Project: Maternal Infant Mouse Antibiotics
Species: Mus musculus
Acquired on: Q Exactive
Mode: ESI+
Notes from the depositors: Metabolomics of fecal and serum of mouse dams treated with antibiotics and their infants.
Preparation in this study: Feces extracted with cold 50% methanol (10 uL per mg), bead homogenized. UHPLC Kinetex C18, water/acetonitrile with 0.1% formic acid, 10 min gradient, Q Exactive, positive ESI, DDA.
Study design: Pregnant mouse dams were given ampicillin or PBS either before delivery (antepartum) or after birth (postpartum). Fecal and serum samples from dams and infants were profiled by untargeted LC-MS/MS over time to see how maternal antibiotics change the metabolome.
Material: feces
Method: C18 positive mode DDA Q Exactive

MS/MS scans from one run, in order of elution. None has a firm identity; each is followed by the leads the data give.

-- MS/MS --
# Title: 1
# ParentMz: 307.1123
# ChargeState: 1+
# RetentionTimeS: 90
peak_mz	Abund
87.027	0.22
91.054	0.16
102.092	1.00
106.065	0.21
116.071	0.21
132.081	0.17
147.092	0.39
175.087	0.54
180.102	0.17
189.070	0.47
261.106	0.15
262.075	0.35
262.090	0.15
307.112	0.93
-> Tentative composition C15H19N2O3S+. This scan alone may not settle the call.
Assigned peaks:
87.027: C4H7S+
91.054: C7H7+
102.092: C5H12NO+
106.065: C7H8N+
116.071: C5H10NO2+ (C10H9NOS lost)
132.081: C9H10N+ (C6H9NO3S lost)
147.092: C9H11N2+ (C6H8O3S lost)
175.087: C10H11N2O+ (C5H8O2S lost)
180.102: C10H14NO2+ (C5H5NOS lost)
189.070: C7H13N2O2S+ (C8H6O lost)
261.106: C14H17N2OS+ (CH2O2 lost)
262.090: C14H16NO2S+ (CH3NO lost)
307.112: precursor

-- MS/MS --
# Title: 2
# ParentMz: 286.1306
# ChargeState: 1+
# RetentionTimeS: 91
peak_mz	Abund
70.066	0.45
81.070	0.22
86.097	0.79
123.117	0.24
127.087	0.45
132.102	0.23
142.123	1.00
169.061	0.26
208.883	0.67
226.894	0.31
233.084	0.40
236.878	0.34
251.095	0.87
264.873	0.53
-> Low-mass fragments fit 142.123 C8H16NO+, 132.102 C6H14NO2+, 127.087 C6H11N2O+, 123.117 C9H15+, 86.097 C5H12N+, 81.070 C6H9+, 70.066 C4H8N+. Often a marker: 86.097 (leucine or isoleucine immonium), 70.066 (proline immonium); isomers are possible.

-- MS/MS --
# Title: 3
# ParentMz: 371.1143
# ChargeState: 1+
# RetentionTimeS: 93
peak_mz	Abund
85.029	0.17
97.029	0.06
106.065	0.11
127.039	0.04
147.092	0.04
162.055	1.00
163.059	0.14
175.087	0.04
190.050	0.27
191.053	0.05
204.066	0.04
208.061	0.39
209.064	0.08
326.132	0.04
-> Low-mass fragments fit 106.065 C7H8N+, 97.029 C5H5O2+, 85.029 C4H5O2+.

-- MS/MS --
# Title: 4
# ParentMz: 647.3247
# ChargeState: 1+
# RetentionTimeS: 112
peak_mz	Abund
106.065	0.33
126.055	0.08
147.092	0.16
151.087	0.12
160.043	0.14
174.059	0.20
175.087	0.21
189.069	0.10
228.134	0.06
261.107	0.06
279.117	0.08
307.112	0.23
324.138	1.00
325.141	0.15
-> The ion is C27H47N6O12+. This scan alone may not settle the call.
Assigned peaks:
106.065: C7H8N+
126.055: C6H8NO2+
147.092: C9H11N2+
151.087: C8H11N2O+
175.087: C10H11N2O+
189.069: C15H9+
228.134: C10H18N3O3+
279.117: C22H15+
307.112: C23H15O+
324.138: C23H18NO+

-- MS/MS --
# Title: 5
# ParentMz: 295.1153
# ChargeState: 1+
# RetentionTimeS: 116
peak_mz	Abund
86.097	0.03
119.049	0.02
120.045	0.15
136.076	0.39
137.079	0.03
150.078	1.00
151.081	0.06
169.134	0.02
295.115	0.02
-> Tentative composition C11H15N6O4+.
Candidates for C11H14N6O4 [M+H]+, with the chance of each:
CNc1ncnc2c1ncn2C1OC(C(=O)O)C(N)C1O 0.16
CC(O)C(NC(=O)N(C)c1ncnc2nc[nH]c12)C(=O)O 0.04
something else 0.80
Assigned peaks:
120.045: C7H6NO+ (C4H9N5O3 lost)
136.076: C8H10NO+ (C3H5N5O3 lost)
150.078: C6H8N5+ (C5H7NO4 lost)
295.115: precursor

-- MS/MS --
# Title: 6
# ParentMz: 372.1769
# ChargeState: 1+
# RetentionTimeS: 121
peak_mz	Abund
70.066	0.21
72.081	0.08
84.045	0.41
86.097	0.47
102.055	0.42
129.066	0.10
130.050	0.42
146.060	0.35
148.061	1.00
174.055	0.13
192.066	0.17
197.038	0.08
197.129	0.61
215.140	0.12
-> C16H26N3O7+; most likely C16H25N3O7 as [M+H]+. No structure assigned.
Candidates, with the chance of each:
CC(C)CC(NC(=O)C1CCC(=O)N1)C(=O)NC(CCC(=O)O)C(=O)O as [M+H]+ (in silico) 0.15
Glu-Leu-Glu, CC(C)CC(NC(=O)C(N)CCC(=O)O)C(=O)NC(CCC(=O)O)C(=O)O as [M+H-H2O]+ 0.10
something else 0.75
Assigned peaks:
70.066: C4H8N+
72.081: C4H10N+
84.045: C4H6NO+
86.097: C5H12N+
102.055: C4H8NO2+
129.066: C5H9N2O2+
130.050: C5H8NO3+
146.060: C9H8NO+
148.061: C5H10NO4+
174.055: C10H8NO2+ (C6H18N2O5 lost)
192.066: C10H10NO3+ (C6H16N2O4 lost)
197.129: C10H17N2O2+ (C6H9NO5 lost)
215.140: C10H19N2O3+ (C6H7NO4 lost)

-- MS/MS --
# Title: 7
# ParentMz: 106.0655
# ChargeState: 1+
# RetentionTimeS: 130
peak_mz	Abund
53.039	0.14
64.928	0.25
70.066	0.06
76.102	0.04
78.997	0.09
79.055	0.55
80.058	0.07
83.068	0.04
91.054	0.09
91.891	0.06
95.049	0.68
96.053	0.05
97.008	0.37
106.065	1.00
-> The ion is C7H8N+. Possibly formed in the source.

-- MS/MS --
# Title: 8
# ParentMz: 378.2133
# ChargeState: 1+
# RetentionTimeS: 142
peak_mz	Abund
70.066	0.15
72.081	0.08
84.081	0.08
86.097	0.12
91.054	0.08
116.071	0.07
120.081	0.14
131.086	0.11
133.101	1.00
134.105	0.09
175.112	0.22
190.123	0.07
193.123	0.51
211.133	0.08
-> C17H32NO8+; most likely C17H28O8 as [M+NH4]+. No structure assigned.
Assigned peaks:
91.054: C7H7+
131.086: C10H11+
133.101: C10H13+
175.112: C12H15O+
190.123: C12H16NO+ (C5H16O7 lost)
193.123: C12H17O2+ (C5H15NO6 lost)
211.133: C12H19O3+ (C5H13NO5 lost)
